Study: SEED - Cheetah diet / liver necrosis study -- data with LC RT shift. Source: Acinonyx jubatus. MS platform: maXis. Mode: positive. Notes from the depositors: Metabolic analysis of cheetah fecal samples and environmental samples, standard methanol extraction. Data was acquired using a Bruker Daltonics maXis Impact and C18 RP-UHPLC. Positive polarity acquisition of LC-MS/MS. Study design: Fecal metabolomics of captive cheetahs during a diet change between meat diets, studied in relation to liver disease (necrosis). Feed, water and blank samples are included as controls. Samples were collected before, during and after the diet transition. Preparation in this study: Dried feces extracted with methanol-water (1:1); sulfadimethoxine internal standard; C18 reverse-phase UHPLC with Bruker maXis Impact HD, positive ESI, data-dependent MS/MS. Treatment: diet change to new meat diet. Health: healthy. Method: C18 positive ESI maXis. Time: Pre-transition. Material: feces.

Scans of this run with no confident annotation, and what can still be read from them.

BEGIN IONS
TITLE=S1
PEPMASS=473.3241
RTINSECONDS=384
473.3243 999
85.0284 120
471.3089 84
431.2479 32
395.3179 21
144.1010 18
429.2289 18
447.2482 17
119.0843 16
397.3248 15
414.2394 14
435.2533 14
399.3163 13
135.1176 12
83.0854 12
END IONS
The ion is C27H46NaO5+. This scan alone may not settle the call.

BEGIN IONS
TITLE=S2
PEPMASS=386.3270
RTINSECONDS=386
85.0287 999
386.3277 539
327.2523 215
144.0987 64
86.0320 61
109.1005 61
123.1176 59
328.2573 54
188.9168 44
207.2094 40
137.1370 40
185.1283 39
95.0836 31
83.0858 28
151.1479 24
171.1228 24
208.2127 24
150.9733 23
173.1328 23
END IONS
Best ion formula, uncertain: C22H44NO4+. This scan alone may not settle the call.
Annotated peaks: 85.0287 C4H5O2+; 109.1005 C8H13+; 123.1176 C9H15+; 327.2523 C19H35O4+ (loss of C3H9N); 386.3277 precursor

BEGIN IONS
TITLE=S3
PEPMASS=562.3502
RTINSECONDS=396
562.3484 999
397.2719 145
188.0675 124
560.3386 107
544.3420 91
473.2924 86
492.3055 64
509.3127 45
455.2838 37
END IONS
Phenylalanine conjugated chenodeoxycholic acid, CC(CCC(=O)NC(Cc1ccccc1)C(=O)O)C1CCC2C3C(O)CC4CC(O)CCC4(C)C3CCC12C or a close isomer (C33H49NO5, [M+Na]+).

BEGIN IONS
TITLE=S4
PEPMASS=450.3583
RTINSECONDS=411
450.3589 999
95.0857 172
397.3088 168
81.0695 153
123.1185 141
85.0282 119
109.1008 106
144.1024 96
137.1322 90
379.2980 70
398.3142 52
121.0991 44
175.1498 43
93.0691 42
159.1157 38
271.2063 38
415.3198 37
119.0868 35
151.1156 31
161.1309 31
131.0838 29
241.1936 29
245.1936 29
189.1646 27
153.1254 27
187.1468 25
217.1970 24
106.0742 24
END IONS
Best ion formula, uncertain: C27H48NO4+.
Annotated peaks: 81.0695 C6H9+; 85.0282 C4H5O2+; 93.0691 C7H9+; 95.0857 C7H11+; 109.1008 C8H13+; 137.1322 C10H17+; 144.1024 C7H14NO2+; 159.1157 C12H15+; 379.2980 C27H39O+ (loss of H9NO3); 397.3088 C27H41O2+ (loss of 2 H2O + NH3); 415.3198 C27H43O3+ (loss of H2O + NH3); 450.3589 precursor

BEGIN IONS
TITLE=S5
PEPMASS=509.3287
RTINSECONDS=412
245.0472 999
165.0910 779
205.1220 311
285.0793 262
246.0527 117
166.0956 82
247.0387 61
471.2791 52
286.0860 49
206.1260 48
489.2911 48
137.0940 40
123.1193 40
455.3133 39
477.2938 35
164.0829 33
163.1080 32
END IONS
C29H49O5S+; most likely C29H48O5S as [M+H]+. No structure assigned.
Annotated peaks: 165.0910 C10H13O2+; 205.1220 C13H17O2+; 245.0472 C10H13O5S+; 285.0793 C13H17O5S+
Ranked candidates for C29H48O5S [M+H]+: Cc1c(C)c2c(c(C)c1OS(=O)(=O)O)CCC(C)(C=CCC(C)CCCC(C)CCCC(C)C)O2 (in silico): 10%; something else: 90%

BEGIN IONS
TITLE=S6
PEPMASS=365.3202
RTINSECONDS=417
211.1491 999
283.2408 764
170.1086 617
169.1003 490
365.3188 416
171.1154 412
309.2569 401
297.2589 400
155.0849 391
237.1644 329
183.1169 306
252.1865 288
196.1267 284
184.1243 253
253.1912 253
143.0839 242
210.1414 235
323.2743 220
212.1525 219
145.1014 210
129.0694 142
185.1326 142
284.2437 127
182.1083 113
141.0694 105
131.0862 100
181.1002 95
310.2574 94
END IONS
Best ion formula, uncertain: C27H41+.
Annotated peaks: 129.0694 C10H9+; 131.0862 C10H11+; 141.0694 C11H9+; 145.1014 C11H13+; 155.0849 C12H11+; 169.1003 C13H13+; 170.1086 C13H14+•; 181.1002 C14H13+; 182.1083 C14H14+•; 183.1169 C14H15+; 184.1243 C14H16+•; 185.1326 C14H17+; 237.1644 C18H21+; 252.1865 C19H24+•; 283.2408 C21H31+ (loss of C6H10); 309.2569 C23H33+ (loss of C4H8); 365.3188 precursor
Ranked candidates: Cc1cc2c(c3c1C(C(C)CCCC(C)C)CC3)CCC1CC(O)CCC21C as [M+H-H2O]+: 9%; Cc1c2c(cc3c1CCC1(C)C3CCC1C(C)CCCC(C)C)C=CCC2 as [M+H]+: 5%; something else: 86%

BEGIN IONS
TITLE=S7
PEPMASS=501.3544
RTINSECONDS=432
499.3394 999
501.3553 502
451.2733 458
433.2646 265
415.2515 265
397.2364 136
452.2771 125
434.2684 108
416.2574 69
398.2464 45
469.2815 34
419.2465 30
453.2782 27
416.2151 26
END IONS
The ion is C29H50NaO5+. Another ion of the same compound would help confirm this.

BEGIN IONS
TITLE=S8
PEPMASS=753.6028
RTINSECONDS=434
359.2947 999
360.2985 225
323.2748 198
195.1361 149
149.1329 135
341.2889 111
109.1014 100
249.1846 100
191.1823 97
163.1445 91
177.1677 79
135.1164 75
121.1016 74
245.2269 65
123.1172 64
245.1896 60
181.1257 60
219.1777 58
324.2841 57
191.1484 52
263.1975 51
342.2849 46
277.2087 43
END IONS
Best ion formula, uncertain: C48H81O6+. Another ion of the same compound would help confirm this.
Annotated peaks: 109.1014 C8H13+; 121.1016 C9H13+; 123.1172 C9H15+; 135.1164 C10H15+; 149.1329 C11H17+; 245.1896 C17H25O+; 245.2269 C18H29+; 249.1846 C16H25O2+; 359.2947 C24H39O2+
